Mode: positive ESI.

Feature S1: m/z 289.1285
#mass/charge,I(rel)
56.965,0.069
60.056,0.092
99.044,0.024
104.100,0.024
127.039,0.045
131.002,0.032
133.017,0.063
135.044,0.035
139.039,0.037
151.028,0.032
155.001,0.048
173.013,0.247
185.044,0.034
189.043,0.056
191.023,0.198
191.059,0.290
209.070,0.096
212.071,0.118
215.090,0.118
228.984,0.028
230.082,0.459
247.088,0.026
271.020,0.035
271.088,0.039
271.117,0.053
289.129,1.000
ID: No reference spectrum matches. Formula: undetermined. Neutral losses: H2O to 271.117. Low-mass fragments fit 139.039 C7H7O3+, 127.039 C6H7O3+, 99.044 C5H7O2+. Retention time: 32 s.

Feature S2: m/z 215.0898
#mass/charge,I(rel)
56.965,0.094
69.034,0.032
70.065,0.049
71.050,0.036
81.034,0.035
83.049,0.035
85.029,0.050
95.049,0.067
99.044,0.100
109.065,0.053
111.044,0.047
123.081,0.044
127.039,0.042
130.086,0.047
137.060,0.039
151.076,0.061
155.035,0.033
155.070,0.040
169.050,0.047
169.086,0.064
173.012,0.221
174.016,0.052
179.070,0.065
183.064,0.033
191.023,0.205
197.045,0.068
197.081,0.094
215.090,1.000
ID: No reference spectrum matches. Formula: undetermined. Neutral losses: CH4O to 183.064. Low-mass fragments fit 169.086 C9H13O3+, 127.039 C6H7O3+, 123.081 C8H11O+, 111.044 C6H7O2+, 109.065 C7H9O+, 99.044 C5H7O2+, 95.049 C6H7O+, 70.065 C4H8N+. Retention time: 26 s.

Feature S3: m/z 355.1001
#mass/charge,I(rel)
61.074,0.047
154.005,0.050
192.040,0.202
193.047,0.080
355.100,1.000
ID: Ion C14H20NaO9+, likely [M+Na]+ of C14H20O9; structure open. Likely class: Organooxygen compounds. (p = 0.77). Retention time: 31 s.
Structure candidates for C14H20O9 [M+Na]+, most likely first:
- COc1ccc(O)c(OC2OC(CO)C(O)C(O)C2O)c1OC: 0.28
- Koaburaside, COc1cc(OC2OC(CO)C(O)C(O)C2O)cc(OC)c1O: 0.10
- COc1c(OC2OC(CO)C(O)C(O)C2O)ccc(CO)c1O: 0.07
- none of these: 0.55

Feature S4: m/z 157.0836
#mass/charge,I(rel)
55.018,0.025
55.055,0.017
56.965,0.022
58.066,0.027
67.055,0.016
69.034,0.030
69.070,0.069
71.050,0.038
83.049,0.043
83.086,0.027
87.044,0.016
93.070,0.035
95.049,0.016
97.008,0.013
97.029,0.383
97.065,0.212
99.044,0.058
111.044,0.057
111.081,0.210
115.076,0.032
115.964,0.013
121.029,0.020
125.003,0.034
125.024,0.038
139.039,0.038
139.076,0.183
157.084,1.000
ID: Best ion formula, uncertain: C6H14NaO3+. This spectrum alone may not be enough to confirm it. Retention time: 31 s.

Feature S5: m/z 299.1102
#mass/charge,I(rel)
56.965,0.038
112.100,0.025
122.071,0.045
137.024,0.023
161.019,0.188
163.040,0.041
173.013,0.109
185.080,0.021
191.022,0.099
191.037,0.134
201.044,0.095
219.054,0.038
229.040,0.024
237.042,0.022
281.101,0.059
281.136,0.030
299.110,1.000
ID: Best ion formula, uncertain: C12H20NaO7+. Another ion of the same compound would help confirm this. Retention time: 28 s.

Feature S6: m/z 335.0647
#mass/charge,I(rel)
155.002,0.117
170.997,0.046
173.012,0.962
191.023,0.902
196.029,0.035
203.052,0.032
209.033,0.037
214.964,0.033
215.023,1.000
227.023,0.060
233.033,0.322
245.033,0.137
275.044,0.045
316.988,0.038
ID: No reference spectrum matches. Formula: undetermined. Neutral losses: C6H10O5 to 173.012, C6H12O6 to 155.002. Retention time: 25 s.

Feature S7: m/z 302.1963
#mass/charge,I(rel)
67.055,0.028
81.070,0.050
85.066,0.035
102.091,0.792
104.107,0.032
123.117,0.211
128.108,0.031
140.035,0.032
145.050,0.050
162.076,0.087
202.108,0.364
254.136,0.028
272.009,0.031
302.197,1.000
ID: Peaks explained: 202.108 C9H16NO4+, 123.117 C9H15+, 102.091 C5H12NO+. Tentatively CC1(C)CC(OC(=O)CCC(=O)O)CC(C)(C)N1CCO or a related isomer (C15H27NO5, [M+H]+). (p = 0.51). Retention time: 32 s.
Structure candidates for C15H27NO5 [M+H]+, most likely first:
- CC1(C)CC(O)CC(C)(C)N1CCOC(=O)CCC(=O)O: 0.30
- CC1(C)CC(OC(=O)CCC(=O)O)CC(C)(C)N1CCO: 0.30
- none of these: 0.40

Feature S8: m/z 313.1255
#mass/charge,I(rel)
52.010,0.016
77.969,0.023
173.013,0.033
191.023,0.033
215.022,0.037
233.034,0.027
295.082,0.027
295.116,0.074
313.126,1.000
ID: Ion formula C13H22NaO7+; adduct and structure open. Another ion of the same compound would help confirm this. Retention time: 31 s.

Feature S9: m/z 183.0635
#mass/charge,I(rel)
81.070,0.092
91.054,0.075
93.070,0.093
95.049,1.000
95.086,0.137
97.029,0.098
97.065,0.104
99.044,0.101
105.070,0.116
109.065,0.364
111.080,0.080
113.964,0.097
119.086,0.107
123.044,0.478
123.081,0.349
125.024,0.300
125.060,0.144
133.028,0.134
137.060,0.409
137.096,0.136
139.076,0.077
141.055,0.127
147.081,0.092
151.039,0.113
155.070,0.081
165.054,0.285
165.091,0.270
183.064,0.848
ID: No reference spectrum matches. Formula: undetermined. Low-mass fragments fit 141.055 C7H9O3+, 137.060 C8H9O2+, 125.024 C6H5O3+, 123.081 C8H11O+, 123.044 C7H7O2+, 109.065 C7H9O+, 95.086 C7H11+, 95.049 C6H7O+. Retention time: 26 s.

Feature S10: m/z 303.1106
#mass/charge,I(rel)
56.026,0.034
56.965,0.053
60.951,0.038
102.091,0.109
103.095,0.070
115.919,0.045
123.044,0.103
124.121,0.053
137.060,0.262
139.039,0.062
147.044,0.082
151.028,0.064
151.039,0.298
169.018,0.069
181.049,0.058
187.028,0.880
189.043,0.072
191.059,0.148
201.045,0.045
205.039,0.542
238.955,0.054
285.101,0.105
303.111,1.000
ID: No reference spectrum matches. Formula: undetermined. Neutral losses: H2O to 285.101. Low-mass fragments fit 139.039 C7H7O3+, 123.044 C7H7O2+, 102.091 C5H12NO+. Retention time: 36 s.

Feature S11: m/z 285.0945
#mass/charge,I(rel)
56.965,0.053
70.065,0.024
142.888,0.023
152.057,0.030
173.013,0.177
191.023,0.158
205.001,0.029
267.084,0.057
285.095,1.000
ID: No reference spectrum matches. Formula: undetermined. Neutral losses: H2O to 267.084. Low-mass fragments fit 70.065 C4H8N+. Retention time: 26 s.

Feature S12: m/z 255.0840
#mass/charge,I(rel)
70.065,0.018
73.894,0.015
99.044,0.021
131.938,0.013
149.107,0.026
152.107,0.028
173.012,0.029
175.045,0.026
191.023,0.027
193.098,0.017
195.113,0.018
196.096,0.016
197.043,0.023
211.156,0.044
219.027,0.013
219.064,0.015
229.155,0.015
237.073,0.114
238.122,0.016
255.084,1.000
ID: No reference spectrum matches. Formula: undetermined. Neutral losses: H2O to 237.073, 2 H2O to 219.064. Low-mass fragments fit 99.044 C5H7O2+, 70.065 C4H8N+. Retention time: 25 s.

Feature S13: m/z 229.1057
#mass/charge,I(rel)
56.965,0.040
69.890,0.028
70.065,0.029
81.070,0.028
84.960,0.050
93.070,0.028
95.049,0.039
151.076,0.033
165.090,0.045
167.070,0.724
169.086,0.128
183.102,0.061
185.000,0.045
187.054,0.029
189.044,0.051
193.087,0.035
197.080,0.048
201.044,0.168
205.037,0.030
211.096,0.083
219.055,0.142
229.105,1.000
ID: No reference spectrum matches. Formula: undetermined. Neutral losses: H2O to 211.096. Low-mass fragments fit 169.086 C9H13O3+, 95.049 C6H7O+. Retention time: 37 s.

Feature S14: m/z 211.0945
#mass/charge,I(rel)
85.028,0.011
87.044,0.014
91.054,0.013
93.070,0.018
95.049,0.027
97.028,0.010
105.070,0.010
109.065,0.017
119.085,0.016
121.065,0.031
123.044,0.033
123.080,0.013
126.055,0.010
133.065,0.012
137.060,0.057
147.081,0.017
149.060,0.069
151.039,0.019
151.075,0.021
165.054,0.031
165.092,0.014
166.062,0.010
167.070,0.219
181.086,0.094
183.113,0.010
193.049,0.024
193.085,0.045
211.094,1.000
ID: Best ion formula, uncertain: C9H16NaO4+. A better scan would help confirm this. Retention time: 30 s.

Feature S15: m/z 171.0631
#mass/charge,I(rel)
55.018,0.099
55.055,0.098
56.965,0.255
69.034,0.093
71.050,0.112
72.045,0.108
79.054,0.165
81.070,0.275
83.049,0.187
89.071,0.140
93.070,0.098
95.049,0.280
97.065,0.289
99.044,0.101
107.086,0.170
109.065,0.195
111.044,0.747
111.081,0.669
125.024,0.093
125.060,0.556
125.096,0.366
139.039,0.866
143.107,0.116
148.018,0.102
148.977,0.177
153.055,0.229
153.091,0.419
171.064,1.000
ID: Best ion formula, uncertain: C6H12NaO4+. This spectrum alone may not be enough to confirm it. Retention time: 35 s.

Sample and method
Instrument: Q Exactive
Sample: run type: blank
Title: Bacteriophage
Tags: Bacteriophage, Bacteria, Infection, Swabs, Human, metabolomics
Accession: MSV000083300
